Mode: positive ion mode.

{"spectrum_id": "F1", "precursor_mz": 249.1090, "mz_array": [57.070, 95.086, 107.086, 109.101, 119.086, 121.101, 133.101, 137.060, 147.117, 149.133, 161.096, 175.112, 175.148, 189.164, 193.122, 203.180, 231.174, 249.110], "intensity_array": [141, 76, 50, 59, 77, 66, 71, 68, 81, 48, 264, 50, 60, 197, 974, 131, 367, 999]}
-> Low-mass fragments fit 147.117 C11H15+, 133.101 C10H13+, 121.101 C9H13+, 119.086 C9H11+, 109.101 C8H13+, 107.086 C8H11+, 95.086 C7H11+, 57.070 C4H9+. No confident formula. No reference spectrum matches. tR 18.9 min.

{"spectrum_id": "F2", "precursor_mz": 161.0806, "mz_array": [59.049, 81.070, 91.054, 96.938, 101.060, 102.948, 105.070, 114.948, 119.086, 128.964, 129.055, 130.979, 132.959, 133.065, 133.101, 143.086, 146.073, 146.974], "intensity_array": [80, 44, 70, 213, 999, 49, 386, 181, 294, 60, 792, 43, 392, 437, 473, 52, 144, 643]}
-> C7H13O4+; most likely C7H12O4 as [M+H]+. No structure assigned. tR 18.9 min.

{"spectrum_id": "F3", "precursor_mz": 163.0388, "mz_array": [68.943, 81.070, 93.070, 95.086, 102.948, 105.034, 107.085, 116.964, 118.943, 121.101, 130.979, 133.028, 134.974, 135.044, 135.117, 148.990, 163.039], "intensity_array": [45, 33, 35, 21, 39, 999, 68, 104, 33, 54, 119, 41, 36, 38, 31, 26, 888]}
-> Tentative composition C9H7O3+. tR 18.9 min.
Peaks: m/z 163.039 precursor; m/z 133.028 C8H5O2+ (CH2O lost); m/z 105.034 C7H5O+ (C2H2O2 lost)

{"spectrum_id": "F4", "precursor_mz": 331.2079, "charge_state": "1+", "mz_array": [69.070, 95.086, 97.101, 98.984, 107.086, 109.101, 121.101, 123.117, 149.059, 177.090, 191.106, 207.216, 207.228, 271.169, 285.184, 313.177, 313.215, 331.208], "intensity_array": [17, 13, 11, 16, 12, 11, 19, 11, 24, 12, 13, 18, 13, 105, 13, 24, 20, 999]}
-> Low-mass fragments fit 123.117 C9H15+, 121.101 C9H13+, 109.101 C8H13+, 107.086 C8H11+, 97.101 C7H13+, 95.086 C7H11+, 69.070 C5H9+. No confident formula. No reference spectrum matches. tR 18.9 min.

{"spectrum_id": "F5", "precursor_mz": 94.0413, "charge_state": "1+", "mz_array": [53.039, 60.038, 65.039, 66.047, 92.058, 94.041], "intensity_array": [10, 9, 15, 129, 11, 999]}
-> Precursor loses CO to 66.047. Low-mass fragments fit 65.039 C5H5+, 53.039 C4H5+. No confident formula. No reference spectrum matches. tR 18.9 min.

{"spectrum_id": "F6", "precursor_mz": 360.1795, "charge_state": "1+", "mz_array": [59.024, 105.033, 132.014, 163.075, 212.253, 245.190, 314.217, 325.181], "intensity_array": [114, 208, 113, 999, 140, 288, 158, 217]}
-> Tentative composition C20H26NO5+. This scan alone may not settle the call. tR 18.9 min.
Peaks: m/z 245.190 C17H25O+; m/z 163.075 C10H11O2+; m/z 105.033 C7H5O+

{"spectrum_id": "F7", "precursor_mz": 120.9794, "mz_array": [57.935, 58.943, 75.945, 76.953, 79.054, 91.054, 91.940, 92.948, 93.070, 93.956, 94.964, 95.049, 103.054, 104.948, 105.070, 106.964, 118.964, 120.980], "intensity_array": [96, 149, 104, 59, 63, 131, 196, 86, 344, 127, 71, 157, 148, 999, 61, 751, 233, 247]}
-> Likely inorganic or metal-containing ion. tR 18.9 min.

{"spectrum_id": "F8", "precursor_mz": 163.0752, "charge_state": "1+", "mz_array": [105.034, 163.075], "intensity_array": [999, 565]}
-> C10H11O2+; most likely C10H10O2 as [M+H]+. No structure assigned. tR 19.0 min.
Chance of each structure for C10H10O2 [M+H]+: 0.34 Allyl benzoate, C=CCOC(=O)c1ccccc1; 0.16 1-hexa-1,3,5-triynoxybutan-2-ol, C#CC#CC#COCC(O)CC; 0.15 Benzoylacetone, CC(=O)CC(=O)c1ccccc1; 0.35 not listed
Peaks: m/z 163.075 precursor; m/z 105.034 C7H5O+ (C3H6O lost)

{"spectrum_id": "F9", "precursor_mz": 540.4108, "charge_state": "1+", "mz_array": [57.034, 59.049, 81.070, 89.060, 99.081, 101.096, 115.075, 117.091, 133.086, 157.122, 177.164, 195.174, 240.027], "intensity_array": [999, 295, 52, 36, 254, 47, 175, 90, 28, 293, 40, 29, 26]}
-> C27H58NO9+; most likely C27H54O9 as [M+NH4]+. No structure assigned. Likely class: Organooxygen compounds. tR 19.0 min.
Chance of each structure for C27H54O9 [M+NH4]+: 0.19 C=CCOCC(C)OCC(C)OCC(C)OCC(C)OCC(C)OCC(C)OCC(C)OCC(C)O (in silico); 0.03 C=CCOC(C)COC(C)COC(C)COC(C)COC(C)COC(C)COC(C)COC(C)CO (in silico); 0.78 not listed
Peaks: m/z 157.122 C9H17O2+; m/z 117.091 C6H13O2+; m/z 115.075 C6H11O2+; m/z 101.096 C6H13O+; m/z 99.081 C6H11O+; m/z 81.070 C6H9+; m/z 59.049 C3H7O+; m/z 57.034 C3H5O+

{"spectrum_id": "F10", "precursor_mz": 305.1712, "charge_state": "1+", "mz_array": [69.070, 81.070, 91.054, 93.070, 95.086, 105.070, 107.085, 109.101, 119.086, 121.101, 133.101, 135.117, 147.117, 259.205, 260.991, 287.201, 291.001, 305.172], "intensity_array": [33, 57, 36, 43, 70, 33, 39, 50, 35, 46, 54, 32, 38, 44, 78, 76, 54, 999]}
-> Tentative composition C16H26NaO4+. This ion alone may not settle the call. tR 19.0 min.
Peaks: m/z 305.172 precursor; m/z 147.117 C11H15+; m/z 135.117 C10H15+; m/z 133.101 C10H13+; m/z 121.101 C9H13+; m/z 119.086 C9H11+; m/z 109.101 C8H13+; m/z 107.085 C8H11+; m/z 105.070 C8H9+; m/z 95.086 C7H11+; m/z 93.070 C7H9+; m/z 91.054 C7H7+; m/z 81.070 C6H9+; m/z 69.070 C5H9+

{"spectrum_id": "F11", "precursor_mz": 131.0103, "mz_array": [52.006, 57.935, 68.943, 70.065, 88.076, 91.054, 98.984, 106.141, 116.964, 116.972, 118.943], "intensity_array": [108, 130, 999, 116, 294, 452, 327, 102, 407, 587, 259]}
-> Likely inorganic or metal-containing ion. tR 19.0 min.

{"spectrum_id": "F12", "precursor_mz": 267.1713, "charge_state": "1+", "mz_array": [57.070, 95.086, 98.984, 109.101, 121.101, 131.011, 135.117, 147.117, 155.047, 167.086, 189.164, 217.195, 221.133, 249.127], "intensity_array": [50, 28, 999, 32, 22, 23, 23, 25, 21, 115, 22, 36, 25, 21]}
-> Ranked ion formulas (unconfirmed): C12H28O4P+ 0.57. Top candidate: [M+H]+ of C12H27O4P. Assuming C12H28O4P+: fragments: 98.984 H4O4P+, 57.070 C4H9+. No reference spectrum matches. tR 19.0 min.

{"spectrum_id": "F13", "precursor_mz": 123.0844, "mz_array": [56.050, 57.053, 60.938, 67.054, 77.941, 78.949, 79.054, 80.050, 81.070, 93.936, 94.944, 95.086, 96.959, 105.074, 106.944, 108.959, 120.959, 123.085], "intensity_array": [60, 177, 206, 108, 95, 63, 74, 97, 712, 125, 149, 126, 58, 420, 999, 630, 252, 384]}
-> Likely inorganic or metal-containing ion. This scan alone may not settle the call. tR 19.0 min.

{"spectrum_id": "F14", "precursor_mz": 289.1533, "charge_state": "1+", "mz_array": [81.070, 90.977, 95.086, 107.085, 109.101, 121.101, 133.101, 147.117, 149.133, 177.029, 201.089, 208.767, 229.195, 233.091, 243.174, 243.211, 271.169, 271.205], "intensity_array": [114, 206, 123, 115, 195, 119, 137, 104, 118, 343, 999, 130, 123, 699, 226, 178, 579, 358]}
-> Precursor loses C4H8 to 233.091. Low-mass fragments fit 149.133 C11H17+, 147.117 C11H15+, 133.101 C10H13+, 121.101 C9H13+, 109.101 C8H13+, 107.085 C8H11+, 95.086 C7H11+, 81.070 C6H9+. No confident formula. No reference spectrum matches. tR 19.0 min.

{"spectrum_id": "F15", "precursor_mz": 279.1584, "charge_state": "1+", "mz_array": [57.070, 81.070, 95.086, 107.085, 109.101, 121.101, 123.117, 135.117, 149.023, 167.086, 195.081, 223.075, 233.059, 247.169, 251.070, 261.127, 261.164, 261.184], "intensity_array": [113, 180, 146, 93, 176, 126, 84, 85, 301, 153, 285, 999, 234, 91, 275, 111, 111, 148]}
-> C16H23O4+; most likely C16H22O4 as [M+H]+. No structure assigned. tR 19.0 min.

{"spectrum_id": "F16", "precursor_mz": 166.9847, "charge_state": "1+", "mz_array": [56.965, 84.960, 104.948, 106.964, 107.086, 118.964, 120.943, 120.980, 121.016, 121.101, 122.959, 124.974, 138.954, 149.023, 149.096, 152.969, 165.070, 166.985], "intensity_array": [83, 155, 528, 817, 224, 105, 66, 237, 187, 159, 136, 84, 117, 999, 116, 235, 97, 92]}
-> Likely inorganic or metal-containing ion. tR 19.0 min.

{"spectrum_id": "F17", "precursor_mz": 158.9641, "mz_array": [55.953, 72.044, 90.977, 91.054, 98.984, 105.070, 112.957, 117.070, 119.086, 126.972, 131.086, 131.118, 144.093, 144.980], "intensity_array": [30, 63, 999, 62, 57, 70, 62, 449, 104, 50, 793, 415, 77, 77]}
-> Likely inorganic or metal-containing ion. This scan alone may not settle the call. tR 19.1 min.

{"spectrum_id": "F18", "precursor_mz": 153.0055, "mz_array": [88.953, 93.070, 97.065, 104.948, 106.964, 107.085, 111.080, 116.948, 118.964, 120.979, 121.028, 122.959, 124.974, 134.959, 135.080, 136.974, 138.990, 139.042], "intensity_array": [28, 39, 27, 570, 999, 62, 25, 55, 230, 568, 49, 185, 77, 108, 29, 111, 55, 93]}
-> Likely inorganic or metal-containing ion. tR 19.1 min.

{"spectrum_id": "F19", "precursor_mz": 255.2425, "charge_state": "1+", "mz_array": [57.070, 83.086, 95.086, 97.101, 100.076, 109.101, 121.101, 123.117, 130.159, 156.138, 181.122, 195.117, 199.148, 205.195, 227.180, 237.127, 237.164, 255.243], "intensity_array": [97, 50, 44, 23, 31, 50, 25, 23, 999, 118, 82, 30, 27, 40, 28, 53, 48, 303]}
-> C15H31N2O+; most likely C15H30N2O as [M+H]+. No structure assigned. tR 19.1 min.
Peaks: m/z 255.243 precursor; m/z 156.138 C9H18NO+ (C6H13N lost); m/z 130.159 C8H20N+; m/z 109.101 C8H13+; m/z 95.086 C7H11+; m/z 83.086 C6H11+; m/z 57.070 C4H9+

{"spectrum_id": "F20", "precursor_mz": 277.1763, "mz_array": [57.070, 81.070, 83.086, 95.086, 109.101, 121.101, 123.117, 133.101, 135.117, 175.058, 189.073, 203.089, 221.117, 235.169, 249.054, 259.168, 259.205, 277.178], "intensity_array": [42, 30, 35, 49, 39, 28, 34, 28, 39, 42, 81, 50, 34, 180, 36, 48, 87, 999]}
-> Tentative composition C15H26NaO3+. This scan alone may not settle the call. tR 19.1 min.
Peaks: m/z 277.178 precursor; m/z 259.168 C15H24NaO2+ (H2O lost); m/z 235.169 C15H23O2+ (H3NaO lost); m/z 135.117 C10H15+; m/z 133.101 C10H13+; m/z 123.117 C9H15+; m/z 121.101 C9H13+; m/z 109.101 C8H13+; m/z 95.086 C7H11+; m/z 83.086 C6H11+; m/z 81.070 C6H9+; m/z 57.070 C4H9+

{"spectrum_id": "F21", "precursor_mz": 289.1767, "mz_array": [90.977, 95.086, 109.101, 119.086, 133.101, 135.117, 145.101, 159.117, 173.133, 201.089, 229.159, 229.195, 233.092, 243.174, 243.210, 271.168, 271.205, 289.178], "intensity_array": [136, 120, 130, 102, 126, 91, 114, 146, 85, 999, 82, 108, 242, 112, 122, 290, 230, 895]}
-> Low-mass fragments fit 135.117 C10H15+, 133.101 C10H13+, 119.086 C9H11+, 109.101 C8H13+, 95.086 C7H11+. No confident formula. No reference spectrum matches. tR 19.1 min.

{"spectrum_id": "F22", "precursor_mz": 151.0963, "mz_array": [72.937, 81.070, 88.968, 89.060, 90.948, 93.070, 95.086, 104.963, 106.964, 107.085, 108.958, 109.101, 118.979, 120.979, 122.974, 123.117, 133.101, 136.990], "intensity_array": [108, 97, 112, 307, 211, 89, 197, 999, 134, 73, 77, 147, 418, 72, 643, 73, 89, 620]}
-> C6H15O4+; most likely C6H14O4 as [M+H]+. No structure assigned. Some main peaks are unassigned, so the spectrum may be mixed. tR 19.1 min.

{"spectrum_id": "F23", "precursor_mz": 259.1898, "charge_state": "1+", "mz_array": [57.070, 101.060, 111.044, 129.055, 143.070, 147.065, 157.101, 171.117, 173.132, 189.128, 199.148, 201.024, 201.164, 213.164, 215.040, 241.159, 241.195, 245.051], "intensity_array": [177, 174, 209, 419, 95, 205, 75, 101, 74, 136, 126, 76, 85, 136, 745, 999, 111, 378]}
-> C14H27O4+; most likely C14H26O4 as [M+H]+. No structure assigned. tR 19.1 min.

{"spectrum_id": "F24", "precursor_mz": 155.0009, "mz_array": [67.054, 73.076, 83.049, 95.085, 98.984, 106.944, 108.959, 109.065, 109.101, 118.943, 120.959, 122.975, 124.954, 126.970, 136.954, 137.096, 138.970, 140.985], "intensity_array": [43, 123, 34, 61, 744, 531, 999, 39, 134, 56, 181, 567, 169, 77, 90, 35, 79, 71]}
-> Tentative composition C3H7O5S+. tR 19.1 min.
Peaks: m/z 140.985 C2H5O5S+ (CH2 lost); m/z 138.970 C2H3O5S+ (CH4 lost); m/z 126.970 CH3O5S+ (C2H4 lost); m/z 124.954 CHO5S+ (C2H6 lost); m/z 122.975 C2H3O4S+ (CH4O lost); m/z 120.959 C2HO4S+ (CH6O lost); m/z 108.959 CHO4S+ (C2H6O lost)

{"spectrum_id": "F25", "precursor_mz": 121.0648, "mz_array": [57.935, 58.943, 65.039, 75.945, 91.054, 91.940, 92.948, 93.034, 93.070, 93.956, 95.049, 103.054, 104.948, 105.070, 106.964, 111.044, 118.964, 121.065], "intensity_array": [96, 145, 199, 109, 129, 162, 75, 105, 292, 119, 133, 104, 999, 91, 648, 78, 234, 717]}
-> Tentative composition C8H9O+. tR 19.1 min.

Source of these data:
MS platform: Q Exactive HF
This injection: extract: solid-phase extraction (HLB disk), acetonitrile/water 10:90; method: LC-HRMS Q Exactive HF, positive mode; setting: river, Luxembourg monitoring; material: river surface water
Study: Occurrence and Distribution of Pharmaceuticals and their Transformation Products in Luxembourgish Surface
